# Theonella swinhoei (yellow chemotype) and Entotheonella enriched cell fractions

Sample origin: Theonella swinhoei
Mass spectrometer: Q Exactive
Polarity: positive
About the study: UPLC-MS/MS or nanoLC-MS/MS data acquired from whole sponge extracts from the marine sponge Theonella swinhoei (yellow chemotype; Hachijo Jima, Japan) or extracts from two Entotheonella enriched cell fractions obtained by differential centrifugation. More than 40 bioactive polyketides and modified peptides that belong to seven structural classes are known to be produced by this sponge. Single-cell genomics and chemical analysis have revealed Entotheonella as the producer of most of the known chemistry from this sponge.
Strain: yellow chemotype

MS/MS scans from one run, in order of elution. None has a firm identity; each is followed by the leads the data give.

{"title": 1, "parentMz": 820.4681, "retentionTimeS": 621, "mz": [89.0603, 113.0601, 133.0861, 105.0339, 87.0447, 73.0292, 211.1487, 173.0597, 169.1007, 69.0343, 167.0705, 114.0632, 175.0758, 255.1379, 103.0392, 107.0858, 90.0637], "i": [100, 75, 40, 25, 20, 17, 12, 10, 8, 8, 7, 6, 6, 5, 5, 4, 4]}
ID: By mass alone: 89.0603 C4H9O2+, 87.0447 C4H7O2+, 73.0292 C3H5O2+. Possible markers: 89.0603 (polyethylene glycol unit).

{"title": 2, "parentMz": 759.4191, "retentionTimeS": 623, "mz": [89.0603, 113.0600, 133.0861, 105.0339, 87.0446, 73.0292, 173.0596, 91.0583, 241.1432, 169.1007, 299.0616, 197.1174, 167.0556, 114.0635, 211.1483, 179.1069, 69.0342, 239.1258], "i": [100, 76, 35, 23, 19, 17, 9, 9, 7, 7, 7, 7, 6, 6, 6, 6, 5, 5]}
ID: By mass alone: 89.0603 C4H9O2+, 87.0446 C4H7O2+, 73.0292 C3H5O2+. Possible markers: 89.0603 (polyethylene glycol unit). Formula candidates: C38H63O15+ 0.25.

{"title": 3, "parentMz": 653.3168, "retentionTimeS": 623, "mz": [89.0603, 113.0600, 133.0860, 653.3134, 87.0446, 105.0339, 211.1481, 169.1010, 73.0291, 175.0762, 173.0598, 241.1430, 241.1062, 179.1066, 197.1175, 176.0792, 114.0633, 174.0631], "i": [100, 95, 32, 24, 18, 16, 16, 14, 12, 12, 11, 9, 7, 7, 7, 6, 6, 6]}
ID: By mass alone: 89.0603 C4H9O2+, 87.0446 C4H7O2+, 73.0291 C3H5O2+. Possible markers: 89.0603 (polyethylene glycol unit).

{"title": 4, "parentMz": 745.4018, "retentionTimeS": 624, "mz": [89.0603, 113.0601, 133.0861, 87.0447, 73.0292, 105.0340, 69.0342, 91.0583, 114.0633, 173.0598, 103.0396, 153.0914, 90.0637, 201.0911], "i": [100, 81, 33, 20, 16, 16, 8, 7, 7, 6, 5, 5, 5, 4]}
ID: By mass alone: 89.0603 C4H9O2+, 87.0447 C4H7O2+, 73.0292 C3H5O2+. Possible markers: 89.0603 (polyethylene glycol unit). Formula candidates: C37H61O15+ 0.15; C34H65O15S+ 0.14.

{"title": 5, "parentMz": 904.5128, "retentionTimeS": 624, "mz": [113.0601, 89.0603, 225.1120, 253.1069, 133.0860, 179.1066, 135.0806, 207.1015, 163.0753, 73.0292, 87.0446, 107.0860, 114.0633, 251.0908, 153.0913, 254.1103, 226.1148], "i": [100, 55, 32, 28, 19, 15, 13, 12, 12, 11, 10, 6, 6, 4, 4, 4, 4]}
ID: By mass alone: 89.0603 C4H9O2+, 87.0446 C4H7O2+, 73.0292 C3H5O2+. Possible markers: 89.0603 (polyethylene glycol unit).

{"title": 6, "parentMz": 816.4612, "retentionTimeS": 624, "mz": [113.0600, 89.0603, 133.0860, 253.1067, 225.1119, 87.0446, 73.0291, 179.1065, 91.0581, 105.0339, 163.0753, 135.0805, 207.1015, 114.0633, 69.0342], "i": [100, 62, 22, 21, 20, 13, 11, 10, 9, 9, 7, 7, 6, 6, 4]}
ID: By mass alone: 89.0603 C4H9O2+, 87.0446 C4H7O2+, 73.0291 C3H5O2+. Possible markers: 89.0603 (polyethylene glycol unit).

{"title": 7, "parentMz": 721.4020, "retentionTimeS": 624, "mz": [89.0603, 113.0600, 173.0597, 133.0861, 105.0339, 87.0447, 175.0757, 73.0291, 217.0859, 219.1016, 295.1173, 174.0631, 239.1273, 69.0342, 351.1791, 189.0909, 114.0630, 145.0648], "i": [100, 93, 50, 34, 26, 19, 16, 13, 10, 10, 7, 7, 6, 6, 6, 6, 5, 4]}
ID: By mass alone: 89.0603 C4H9O2+, 87.0447 C4H7O2+, 73.0291 C3H5O2+. Possible markers: 89.0603 (polyethylene glycol unit).

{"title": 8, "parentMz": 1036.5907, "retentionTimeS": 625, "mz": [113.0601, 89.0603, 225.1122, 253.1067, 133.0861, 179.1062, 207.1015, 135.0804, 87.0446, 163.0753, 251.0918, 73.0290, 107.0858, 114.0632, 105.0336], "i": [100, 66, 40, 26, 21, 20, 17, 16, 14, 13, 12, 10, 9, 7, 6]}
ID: By mass alone: 89.0603 C4H9O2+, 87.0446 C4H7O2+, 73.0290 C3H5O2+. Possible markers: 89.0603 (polyethylene glycol unit).

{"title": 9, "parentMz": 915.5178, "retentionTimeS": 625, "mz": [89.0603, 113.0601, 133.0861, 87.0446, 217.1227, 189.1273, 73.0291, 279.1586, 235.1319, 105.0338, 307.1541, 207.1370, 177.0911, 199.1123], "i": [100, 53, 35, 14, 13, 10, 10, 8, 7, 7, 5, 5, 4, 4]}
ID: By mass alone: 89.0603 C4H9O2+, 87.0446 C4H7O2+, 73.0291 C3H5O2+. Possible markers: 89.0603 (polyethylene glycol unit).

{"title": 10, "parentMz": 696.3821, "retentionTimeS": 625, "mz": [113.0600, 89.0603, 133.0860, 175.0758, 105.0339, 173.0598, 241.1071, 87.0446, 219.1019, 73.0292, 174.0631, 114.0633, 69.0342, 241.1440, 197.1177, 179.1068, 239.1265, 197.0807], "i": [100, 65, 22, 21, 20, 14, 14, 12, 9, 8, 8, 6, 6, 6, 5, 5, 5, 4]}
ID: By mass alone: 89.0603 C4H9O2+, 87.0446 C4H7O2+, 73.0292 C3H5O2+. Possible markers: 89.0603 (polyethylene glycol unit). Formula candidates: C32H58NO15+ 0.29.

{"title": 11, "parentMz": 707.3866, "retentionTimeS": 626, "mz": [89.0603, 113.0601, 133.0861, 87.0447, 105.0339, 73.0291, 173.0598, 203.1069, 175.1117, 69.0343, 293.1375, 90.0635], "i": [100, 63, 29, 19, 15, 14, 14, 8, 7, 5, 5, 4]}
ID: By mass alone: 89.0603 C4H9O2+, 87.0447 C4H7O2+, 73.0291 C3H5O2+. Possible markers: 89.0603 (polyethylene glycol unit). Formula candidates: C34H59O15+ 0.18.

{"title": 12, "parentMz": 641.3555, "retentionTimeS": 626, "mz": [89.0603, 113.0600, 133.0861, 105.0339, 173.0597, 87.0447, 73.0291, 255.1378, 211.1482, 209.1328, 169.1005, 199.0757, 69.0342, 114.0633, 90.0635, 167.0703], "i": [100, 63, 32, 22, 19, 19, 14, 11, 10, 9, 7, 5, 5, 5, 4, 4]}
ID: By mass alone: 89.0603 C4H9O2+, 87.0447 C4H7O2+, 73.0291 C3H5O2+. Possible markers: 89.0603 (polyethylene glycol unit). Formula candidates: C33H53O12+ 0.09.

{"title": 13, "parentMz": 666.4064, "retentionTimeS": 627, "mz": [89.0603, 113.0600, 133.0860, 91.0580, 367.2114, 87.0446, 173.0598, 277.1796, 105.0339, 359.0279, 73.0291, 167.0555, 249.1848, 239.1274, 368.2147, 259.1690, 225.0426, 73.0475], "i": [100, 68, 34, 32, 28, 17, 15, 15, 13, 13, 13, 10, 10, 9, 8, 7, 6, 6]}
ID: By mass alone: 89.0603 C4H9O2+, 87.0446 C4H7O2+, 73.0291 C3H5O2+. Possible markers: 89.0603 (polyethylene glycol unit).

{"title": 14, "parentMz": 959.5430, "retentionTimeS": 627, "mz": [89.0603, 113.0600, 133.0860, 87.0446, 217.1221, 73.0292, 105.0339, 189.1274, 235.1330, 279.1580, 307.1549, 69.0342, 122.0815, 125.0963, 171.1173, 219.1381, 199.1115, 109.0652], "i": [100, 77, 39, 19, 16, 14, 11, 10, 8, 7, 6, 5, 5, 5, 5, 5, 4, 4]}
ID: By mass alone: 122.0815 C4H12NO3+, 89.0603 C4H9O2+, 87.0446 C4H7O2+, 73.0292 C3H5O2+. Possible markers: 89.0603 (polyethylene glycol unit).

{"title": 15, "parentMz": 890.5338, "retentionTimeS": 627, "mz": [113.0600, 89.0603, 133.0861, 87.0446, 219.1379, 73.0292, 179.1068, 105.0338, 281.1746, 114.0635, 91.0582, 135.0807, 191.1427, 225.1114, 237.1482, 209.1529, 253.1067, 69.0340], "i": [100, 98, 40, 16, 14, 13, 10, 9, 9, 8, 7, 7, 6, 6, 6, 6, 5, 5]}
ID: By mass alone: 89.0603 C4H9O2+, 87.0446 C4H7O2+, 73.0292 C3H5O2+. Possible markers: 89.0603 (polyethylene glycol unit).

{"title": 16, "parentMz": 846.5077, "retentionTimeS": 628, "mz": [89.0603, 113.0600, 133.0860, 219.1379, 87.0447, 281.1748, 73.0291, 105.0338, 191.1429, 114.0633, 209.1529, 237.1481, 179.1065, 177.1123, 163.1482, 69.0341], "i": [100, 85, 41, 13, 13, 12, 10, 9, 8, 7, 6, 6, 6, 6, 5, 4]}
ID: By mass alone: 89.0603 C4H9O2+, 87.0447 C4H7O2+, 73.0291 C3H5O2+. Possible markers: 89.0603 (polyethylene glycol unit).

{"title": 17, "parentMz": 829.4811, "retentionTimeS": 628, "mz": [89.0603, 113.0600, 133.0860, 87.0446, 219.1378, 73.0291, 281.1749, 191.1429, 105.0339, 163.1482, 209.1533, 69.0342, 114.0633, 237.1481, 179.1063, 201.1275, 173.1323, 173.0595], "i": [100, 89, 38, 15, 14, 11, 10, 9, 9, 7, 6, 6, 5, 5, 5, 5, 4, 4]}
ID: By mass alone: 89.0603 C4H9O2+, 87.0446 C4H7O2+, 73.0291 C3H5O2+. Possible markers: 89.0603 (polyethylene glycol unit).

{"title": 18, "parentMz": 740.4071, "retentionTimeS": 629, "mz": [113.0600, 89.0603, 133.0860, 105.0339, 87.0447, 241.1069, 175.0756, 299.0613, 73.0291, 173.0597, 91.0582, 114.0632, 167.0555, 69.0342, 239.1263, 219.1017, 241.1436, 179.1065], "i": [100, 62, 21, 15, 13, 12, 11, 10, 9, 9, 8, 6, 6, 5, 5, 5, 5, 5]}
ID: By mass alone: 89.0603 C4H9O2+, 87.0447 C4H7O2+, 73.0291 C3H5O2+. Possible markers: 89.0603 (polyethylene glycol unit). Formula candidates: C34H62NO16+ 0.24.

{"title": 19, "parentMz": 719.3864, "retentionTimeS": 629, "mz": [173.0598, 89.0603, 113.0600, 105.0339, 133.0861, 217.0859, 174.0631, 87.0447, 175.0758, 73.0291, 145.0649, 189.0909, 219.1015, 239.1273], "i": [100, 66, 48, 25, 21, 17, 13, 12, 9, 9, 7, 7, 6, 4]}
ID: By mass alone: 89.0603 C4H9O2+, 87.0447 C4H7O2+, 73.0291 C3H5O2+. Possible markers: 89.0603 (polyethylene glycol unit).

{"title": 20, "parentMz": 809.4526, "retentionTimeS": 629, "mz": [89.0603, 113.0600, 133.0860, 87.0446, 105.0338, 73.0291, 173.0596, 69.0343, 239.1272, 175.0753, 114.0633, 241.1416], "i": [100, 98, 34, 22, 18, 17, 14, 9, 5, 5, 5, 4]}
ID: By mass alone: 89.0603 C4H9O2+, 87.0446 C4H7O2+, 73.0291 C3H5O2+. Possible markers: 89.0603 (polyethylene glycol unit).

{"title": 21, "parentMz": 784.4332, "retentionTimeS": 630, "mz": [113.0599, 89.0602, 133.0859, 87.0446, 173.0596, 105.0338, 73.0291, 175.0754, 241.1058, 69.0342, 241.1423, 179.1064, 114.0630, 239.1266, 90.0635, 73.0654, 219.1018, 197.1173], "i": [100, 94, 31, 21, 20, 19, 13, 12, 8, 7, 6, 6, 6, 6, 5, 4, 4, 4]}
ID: By mass alone: 89.0602 C4H9O2+, 87.0446 C4H7O2+, 73.0291 C3H5O2+. Possible markers: 89.0602 (polyethylene glycol unit).

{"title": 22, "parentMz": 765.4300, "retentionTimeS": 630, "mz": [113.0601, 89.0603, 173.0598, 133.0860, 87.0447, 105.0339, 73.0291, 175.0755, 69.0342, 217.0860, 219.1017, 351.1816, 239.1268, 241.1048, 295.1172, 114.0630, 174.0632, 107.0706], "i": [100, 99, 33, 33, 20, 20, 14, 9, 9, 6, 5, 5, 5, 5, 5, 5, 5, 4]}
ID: By mass alone: 89.0603 C4H9O2+, 87.0447 C4H7O2+, 73.0291 C3H5O2+. Possible markers: 89.0603 (polyethylene glycol unit).

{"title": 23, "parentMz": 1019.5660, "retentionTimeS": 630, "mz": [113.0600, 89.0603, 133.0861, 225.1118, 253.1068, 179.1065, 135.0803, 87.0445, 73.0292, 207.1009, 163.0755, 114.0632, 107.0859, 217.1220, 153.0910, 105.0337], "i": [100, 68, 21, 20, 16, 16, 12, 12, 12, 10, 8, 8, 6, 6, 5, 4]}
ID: By mass alone: 89.0603 C4H9O2+, 87.0445 C4H7O2+, 73.0292 C3H5O2+. Possible markers: 89.0603 (polyethylene glycol unit).

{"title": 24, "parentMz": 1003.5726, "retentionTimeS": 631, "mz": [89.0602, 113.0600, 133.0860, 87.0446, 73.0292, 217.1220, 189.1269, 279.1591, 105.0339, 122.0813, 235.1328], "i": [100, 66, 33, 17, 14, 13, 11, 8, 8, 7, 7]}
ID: By mass alone: 122.0813 C4H12NO3+, 89.0602 C4H9O2+, 87.0446 C4H7O2+, 73.0292 C3H5O2+. Possible markers: 89.0602 (polyethylene glycol unit).

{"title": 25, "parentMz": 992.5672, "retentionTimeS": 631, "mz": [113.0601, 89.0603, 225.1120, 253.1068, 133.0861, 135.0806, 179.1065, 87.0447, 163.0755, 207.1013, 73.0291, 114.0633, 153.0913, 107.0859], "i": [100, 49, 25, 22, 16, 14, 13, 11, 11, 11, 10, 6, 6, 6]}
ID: By mass alone: 89.0603 C4H9O2+, 87.0447 C4H7O2+, 73.0291 C3H5O2+. Possible markers: 89.0603 (polyethylene glycol unit).
